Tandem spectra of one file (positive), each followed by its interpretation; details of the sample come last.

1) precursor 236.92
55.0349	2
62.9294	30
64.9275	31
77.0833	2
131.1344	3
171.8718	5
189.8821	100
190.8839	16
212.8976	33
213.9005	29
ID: Likely inorganic or metal-containing ion. Retention 323 s.

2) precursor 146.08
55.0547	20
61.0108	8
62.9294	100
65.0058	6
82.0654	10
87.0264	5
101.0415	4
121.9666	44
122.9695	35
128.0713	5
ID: By mass alone: 128.0713 C6H10NO2+, 82.0654 C5H8N+, 55.0547 C4H7+. Retention 328 s.

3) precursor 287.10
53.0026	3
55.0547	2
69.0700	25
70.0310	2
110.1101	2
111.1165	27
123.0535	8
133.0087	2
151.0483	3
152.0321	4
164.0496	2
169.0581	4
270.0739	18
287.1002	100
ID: By mass alone: 69.0700 C5H9+, 55.0547 C4H7+. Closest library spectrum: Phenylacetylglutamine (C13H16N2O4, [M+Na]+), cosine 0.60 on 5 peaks; too weak to name it. Retention 319 s.

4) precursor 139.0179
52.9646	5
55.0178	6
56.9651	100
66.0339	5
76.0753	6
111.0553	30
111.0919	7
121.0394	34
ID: Likely inorganic or metal-containing ion. A better scan would help confirm this. Retention 331 s.

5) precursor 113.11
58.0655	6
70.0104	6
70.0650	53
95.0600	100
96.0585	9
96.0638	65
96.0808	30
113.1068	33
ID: No confident match or formula. Retention 331 s.

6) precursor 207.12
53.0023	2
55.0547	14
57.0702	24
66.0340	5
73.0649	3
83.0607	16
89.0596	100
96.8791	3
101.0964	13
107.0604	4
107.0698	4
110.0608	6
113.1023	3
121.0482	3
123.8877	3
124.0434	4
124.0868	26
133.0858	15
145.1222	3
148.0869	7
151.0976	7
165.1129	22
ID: By mass alone: 133.0858 C6H13O3+, 124.0868 C6H10N3+, 83.0607 C4H7N2+, 57.0702 C4H9+, 55.0547 C4H7+. Retention 328 s.

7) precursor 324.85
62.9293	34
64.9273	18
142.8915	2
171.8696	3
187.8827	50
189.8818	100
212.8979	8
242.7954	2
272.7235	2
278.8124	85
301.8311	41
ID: Likely inorganic or metal-containing ion. Retention 334 s.

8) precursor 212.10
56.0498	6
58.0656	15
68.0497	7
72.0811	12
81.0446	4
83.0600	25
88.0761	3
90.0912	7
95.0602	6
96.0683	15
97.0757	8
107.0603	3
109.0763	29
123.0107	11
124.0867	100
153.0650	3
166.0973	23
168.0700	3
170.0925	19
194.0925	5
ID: By mass alone: 170.0925 C7H12N3O2+, 97.0757 C5H9N2+, 90.0912 C4H12NO+, 83.0600 C4H7N2+, 72.0811 C4H10N+, 68.0497 C4H6N+, 58.0656 C3H8N+, 56.0498 C3H6N+. Retention 321 s.

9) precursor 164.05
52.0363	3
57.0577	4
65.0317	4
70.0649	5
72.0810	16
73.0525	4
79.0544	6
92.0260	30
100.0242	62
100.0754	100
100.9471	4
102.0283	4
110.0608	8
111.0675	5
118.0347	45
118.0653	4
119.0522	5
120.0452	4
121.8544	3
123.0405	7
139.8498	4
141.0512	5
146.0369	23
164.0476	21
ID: By mass alone: 72.0810 C4H10N+. Retention 325 s.

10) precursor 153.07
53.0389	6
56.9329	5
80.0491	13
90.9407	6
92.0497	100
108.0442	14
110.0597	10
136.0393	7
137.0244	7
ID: No annotation. Retention 320 s.

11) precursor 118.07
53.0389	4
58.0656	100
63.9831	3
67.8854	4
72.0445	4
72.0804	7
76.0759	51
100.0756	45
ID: By mass alone: 72.0804 C4H10N+, 58.0656 C3H8N+. Retention 319 s.

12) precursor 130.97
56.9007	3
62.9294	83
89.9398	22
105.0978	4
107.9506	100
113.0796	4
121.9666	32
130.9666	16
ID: Likely inorganic or metal-containing ion. Retention 317 s.

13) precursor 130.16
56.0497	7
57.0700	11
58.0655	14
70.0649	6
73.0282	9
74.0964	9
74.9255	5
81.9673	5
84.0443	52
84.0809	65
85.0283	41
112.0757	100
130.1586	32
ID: By mass alone: 74.0964 C4H12N+, 58.0655 C3H8N+, 57.0700 C4H9+. Retention 318 s.

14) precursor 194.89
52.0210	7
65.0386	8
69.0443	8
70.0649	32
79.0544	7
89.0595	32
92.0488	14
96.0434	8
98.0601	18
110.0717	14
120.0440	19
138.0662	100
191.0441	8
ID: Not annotated. Retention 323 s.

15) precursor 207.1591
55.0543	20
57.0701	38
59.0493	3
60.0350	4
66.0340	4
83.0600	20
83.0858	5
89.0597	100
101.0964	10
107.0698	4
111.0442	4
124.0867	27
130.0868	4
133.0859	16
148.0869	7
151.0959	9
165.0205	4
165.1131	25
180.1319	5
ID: By mass alone: 148.0869 C8H10N3+, 133.0859 C6H13O3+, 124.0867 C6H10N3+, 101.0964 C6H13O+, 89.0597 C4H9O2+, 83.0600 C4H7N2+, 57.0701 C4H9+. Possible markers: 133.0859 (polyethylene glycol unit), 89.0597 (polyethylene glycol unit). Retention 318 s.

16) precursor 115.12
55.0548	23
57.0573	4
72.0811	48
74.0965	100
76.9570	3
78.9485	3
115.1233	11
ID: Not annotated. Retention 323 s.

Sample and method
Organism: Homo sapiens
Instrument: Q Exactive
Smoking: NonSmoker
Material: urine
Extract: chloroform/methanol/water (1:3:1)
Method: pHILIC, Q Exactive, positive mode MS/MS
Clinical group: resistant hypertension patients
Data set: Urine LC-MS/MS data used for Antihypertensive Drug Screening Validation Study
